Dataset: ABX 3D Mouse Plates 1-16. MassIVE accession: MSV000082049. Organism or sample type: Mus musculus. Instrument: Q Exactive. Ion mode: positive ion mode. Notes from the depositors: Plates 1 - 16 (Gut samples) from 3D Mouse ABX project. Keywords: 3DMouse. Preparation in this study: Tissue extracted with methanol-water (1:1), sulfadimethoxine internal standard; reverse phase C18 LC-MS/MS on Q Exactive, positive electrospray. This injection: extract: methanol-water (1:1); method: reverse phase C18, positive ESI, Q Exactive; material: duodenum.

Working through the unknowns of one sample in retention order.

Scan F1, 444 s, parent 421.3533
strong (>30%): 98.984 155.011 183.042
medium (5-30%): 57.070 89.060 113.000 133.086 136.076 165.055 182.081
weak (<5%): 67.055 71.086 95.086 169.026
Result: Best ion formula, uncertain: C23H49O6+. This scan alone may not settle the call. Much of the strong signal is not assigned to this ion.

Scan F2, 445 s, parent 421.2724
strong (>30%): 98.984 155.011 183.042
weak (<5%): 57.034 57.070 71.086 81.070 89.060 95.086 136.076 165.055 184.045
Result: Best ion formula, uncertain: C21H42O6P+.
Peaks:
  98.984 H4O4P+
  155.011 C3H8O5P+
  183.042 C5H12O5P+

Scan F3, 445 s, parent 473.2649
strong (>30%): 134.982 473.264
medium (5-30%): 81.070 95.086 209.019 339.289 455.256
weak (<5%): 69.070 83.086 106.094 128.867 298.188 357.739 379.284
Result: [M+Na]+ of C22H43O7P; a weak lead is CCCCCCCCC=CCCCCCCCC(=O)OCC(O)COP(=O)(O)OC or something close to it. Class: Glycerophospholipids.
Peaks:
  69.070 C5H9+
  81.070 C6H9+
  83.086 C6H11+
  95.086 C7H11+
  134.982 CH5NaO4P+
  209.019 C4H11NaO6P+
  473.264 precursor
Chance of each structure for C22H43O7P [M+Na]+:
  CCCCCCCCC=CCCCCCCCC(=O)OCC(O)COP(=O)(O)OC: 54%
  CCCCCCCCC=CCCCCCCCC(=O)OC(CO)COP(=O)(O)OC: 8%
  none of these: 38%

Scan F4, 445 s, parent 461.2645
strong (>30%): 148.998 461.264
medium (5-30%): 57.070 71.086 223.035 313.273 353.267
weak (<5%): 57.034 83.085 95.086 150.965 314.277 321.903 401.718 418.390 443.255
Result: [M+Na]+ of C21H43O7P; a weak lead is CCCCCCCCCCCCCCCC(=O)OCC(O)COP(=O)(O)OCC or something close to it. Class: Glycerophospholipids.
Peaks:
  57.070 C4H9+
  71.086 C5H11+
  95.086 C7H11+
  148.998 C2H7NaO4P+
  223.035 C5H13NaO6P+
  313.273 C19H37O3+
  353.267 C19H38NaO4+
  443.255 C21H41NaO6P+ loss of H2O
  461.264 precursor
Chance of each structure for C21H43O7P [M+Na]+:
  CCCCCCCCCCCCCCCC(=O)OCC(O)COP(=O)(O)OCC: 54%
  CCCCCCCCCCCCCCCC(=O)OCC(O)COP(=O)(OC)OC: 24%
  none of these: 22%

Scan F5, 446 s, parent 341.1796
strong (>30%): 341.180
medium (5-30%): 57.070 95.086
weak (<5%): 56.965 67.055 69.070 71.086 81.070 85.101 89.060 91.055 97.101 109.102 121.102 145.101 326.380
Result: By mass alone: 145.101 C11H13+, 121.102 C9H13+, 109.102 C8H13+, 97.101 C7H13+, 95.086 C7H11+, 91.055 C7H7+, 89.060 C4H9O2+, 85.101 C6H13+, 81.070 C6H9+, 71.086 C5H11+, 69.070 C5H9+, 67.055 C5H7+, 57.070 C4H9+. Possible markers: 91.055 (benzyl or tropylium), 89.060 (polyethylene glycol unit). Tentative formulas, best first: C14H29O9+ (88% of fragment height).

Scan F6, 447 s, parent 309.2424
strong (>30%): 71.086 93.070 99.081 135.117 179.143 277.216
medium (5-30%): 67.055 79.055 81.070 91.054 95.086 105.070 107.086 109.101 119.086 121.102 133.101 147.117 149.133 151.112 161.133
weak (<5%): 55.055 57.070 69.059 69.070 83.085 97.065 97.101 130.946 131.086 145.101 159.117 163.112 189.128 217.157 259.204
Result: Tentatively the lipid FA 18:3;O methyl ester (C19H32O3, [M+H]+).
Peaks:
  67.055 C5H7+
  69.070 C5H9+
  71.086 C5H11+
  79.055 C6H7+
  81.070 C6H9+
  83.085 C6H11+
  91.054 C7H7+
  93.070 C7H9+
  95.086 C7H11+
  97.065 C6H9O+
  97.101 C7H13+
  99.081 C6H11O+
  105.070 C8H9+
  107.086 C8H11+
  109.101 C8H13+
  119.086 C9H11+
  121.102 C9H13+
  133.101 C10H13+
  135.117 C10H15+
  147.117 C11H15+
  149.133 C11H17+
  151.112 C10H15O+
  161.133 C12H17+
  163.112 C11H15O+
  179.143 C12H19O+
  277.216 C18H29O2+ loss of CH4O

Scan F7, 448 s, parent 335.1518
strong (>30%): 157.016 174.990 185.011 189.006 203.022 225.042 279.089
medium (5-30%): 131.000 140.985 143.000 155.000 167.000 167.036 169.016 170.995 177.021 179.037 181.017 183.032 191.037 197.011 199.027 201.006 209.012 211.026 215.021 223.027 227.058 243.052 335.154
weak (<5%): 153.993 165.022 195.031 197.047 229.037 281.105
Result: Reads as nickel adduct ion (NiC16H27N3O+).

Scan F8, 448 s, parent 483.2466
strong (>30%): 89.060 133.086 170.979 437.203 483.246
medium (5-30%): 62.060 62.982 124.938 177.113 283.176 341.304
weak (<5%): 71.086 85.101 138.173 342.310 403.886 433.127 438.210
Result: By mass alone: 133.086 C6H13O3+, 89.060 C4H9O2+, 71.086 C5H11+, 62.060 C2H8NO+. Possible markers: 133.086 (polyethylene glycol unit), 89.060 (polyethylene glycol unit).

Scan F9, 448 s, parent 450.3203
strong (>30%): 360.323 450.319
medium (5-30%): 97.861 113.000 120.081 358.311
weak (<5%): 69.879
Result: Best ion formula, uncertain: C24H45NNaO5+. This scan alone may not settle the call.
Peaks:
  120.081 C8H10N+
  358.311 C24H40NO+ loss of H5NaO4
  360.323 C22H43NNaO+ loss of C2H2O4
  450.319 precursor

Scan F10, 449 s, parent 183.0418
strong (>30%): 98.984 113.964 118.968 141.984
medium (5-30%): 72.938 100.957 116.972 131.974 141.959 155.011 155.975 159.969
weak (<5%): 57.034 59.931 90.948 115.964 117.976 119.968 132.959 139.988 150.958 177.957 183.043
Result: Ion C5H12O5P+, likely [M+H]+ of C5H11O5P; structure open. Much of the strong signal is not assigned to this ion.

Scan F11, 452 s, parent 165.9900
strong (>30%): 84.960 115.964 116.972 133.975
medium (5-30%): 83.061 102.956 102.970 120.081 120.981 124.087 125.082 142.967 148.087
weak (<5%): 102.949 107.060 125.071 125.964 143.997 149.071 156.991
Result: Likely inorganic or metal-containing ion. This scan alone may not settle the call.

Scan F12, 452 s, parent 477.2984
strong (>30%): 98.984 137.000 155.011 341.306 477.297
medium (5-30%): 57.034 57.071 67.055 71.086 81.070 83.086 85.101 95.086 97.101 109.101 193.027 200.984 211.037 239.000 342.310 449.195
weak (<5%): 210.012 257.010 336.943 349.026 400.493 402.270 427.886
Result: Best ion formula, uncertain: C24H46O7P+. This ion alone may not settle the call.
Peaks:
  57.034 C3H5O+
  57.071 C4H9+
  67.055 C5H7+
  71.086 C5H11+
  81.070 C6H9+
  83.086 C6H11+
  85.101 C6H13+
  95.086 C7H11+
  97.101 C7H13+
  98.984 H4O4P+
  109.101 C8H13+
  137.000 C3H6O4P+
  155.011 C3H8O5P+
  193.027 C6H10O5P+
  211.037 C6H12O6P+
  341.306 C21H41O3+
  477.297 precursor

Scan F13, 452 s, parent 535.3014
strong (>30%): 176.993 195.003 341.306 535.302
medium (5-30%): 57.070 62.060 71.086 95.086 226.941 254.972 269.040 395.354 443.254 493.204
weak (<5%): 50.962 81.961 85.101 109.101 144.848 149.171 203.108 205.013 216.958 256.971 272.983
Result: Likely the lipid LPG 18:0 (C24H49O9P, [M+Na]+).
Peaks:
  57.070 C4H9+
  71.086 C5H11+
  85.101 C6H13+
  95.086 C7H11+
  109.101 C8H13+
  176.993 C3H7NaO5P+
  195.003 C3H9NaO6P+
  269.040 C6H15NaO8P+
  341.306 C21H41O3+
  443.254 C21H41NaO6P+ loss of C3H8O3
  535.302 precursor

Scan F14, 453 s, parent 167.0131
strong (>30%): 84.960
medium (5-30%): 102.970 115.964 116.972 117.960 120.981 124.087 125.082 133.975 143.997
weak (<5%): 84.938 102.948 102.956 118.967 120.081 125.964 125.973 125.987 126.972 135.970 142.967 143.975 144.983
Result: Likely inorganic or metal-containing ion.

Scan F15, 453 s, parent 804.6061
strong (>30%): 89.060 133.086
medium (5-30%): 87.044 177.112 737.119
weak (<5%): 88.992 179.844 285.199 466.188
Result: By mass alone: 133.086 C6H13O3+, 89.060 C4H9O2+, 87.044 C4H7O2+. Possible markers: 133.086 (polyethylene glycol unit), 89.060 (polyethylene glycol unit).

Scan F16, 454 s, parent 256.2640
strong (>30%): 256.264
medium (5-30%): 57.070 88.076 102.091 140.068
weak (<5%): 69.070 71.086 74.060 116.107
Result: [M+H]+ of C16H33NO: Palmitamide, CCCCCCCCCCCCCCCC(N)=O, or an isomer much like it. Class: Fatty Acyls.
Peaks:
  57.070 C4H9+
  69.070 C5H9+
  71.086 C5H11+
  74.060 C3H8NO+
  88.076 C4H10NO+
  102.091 C5H12NO+
  116.107 C6H14NO+
  256.264 precursor
Chance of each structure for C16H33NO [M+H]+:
  Palmitamide, CCCCCCCCCCCCCCCC(N)=O: 93%
  none of these: 7%
